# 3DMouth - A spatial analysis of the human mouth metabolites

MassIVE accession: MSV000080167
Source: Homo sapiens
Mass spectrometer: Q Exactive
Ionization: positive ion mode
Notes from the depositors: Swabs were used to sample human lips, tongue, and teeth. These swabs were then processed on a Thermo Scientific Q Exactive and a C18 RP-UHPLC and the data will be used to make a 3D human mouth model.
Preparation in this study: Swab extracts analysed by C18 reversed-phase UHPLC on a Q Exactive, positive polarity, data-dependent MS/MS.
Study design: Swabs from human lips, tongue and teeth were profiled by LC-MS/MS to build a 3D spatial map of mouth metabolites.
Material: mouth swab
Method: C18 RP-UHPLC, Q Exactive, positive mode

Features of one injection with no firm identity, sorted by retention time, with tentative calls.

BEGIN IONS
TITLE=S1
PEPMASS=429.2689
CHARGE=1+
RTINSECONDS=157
87.0445 15 C4H7O2+
88.0763 8
89.0602 85 C4H9O2+
99.0445 25 C5H7O2+
103.0757 100 C5H11O2+ (*CCOCCOC)
104.0790 6
107.0717 4 C4H11O3+ (*OCCOCCO)
117.0548 10 C5H9O3+
123.0918 8
133.0859 53 C6H13O3+
147.1035 29
149.0730 7
177.1123 11 C8H17O4+
193.0997 4
297.1392 7
384.2061 4
END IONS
[M+H]+ of C19H40O10, probably nonaethylene glycol monomethyl ether, COCCOCCOCCOCCOCCOCCOCCOCCOCCO. Estimated probability 0.75.
Chance of each structure for C19H40O10 [M+H]+: nonaethylene glycol monomethyl ether, COCCOCCOCCOCCOCCOCCOCCOCCOCCO 75%; none of these 25%

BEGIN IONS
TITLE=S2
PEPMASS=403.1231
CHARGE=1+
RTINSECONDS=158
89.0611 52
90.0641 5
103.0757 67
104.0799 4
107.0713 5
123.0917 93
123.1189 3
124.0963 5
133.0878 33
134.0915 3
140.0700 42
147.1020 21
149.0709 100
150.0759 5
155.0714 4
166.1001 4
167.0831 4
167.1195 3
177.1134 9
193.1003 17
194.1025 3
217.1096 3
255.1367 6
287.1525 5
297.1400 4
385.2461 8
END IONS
Fragments with one fitting formula: 123.0917 C7H11N2+, 89.0611 C4H9O2+. Tentative formulas, best first: C21H20N2NaO5+, score 0.15.

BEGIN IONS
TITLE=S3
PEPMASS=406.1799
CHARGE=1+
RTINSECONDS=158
111.0451 5 C6H7O2+
129.0930 4
140.0694 5 C5H11NNaO2+
155.0700 62
173.0829 24
195.7907 4
217.1100 17
219.0754 4
284.1034 4
319.1167 39
320.1236 6
389.1803 62
390.1915 25
406.1840 100 precursor
END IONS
Tentative composition C19H29NNaO7+. Another ion of the same compound would help confirm this. Estimated probability 0.70.
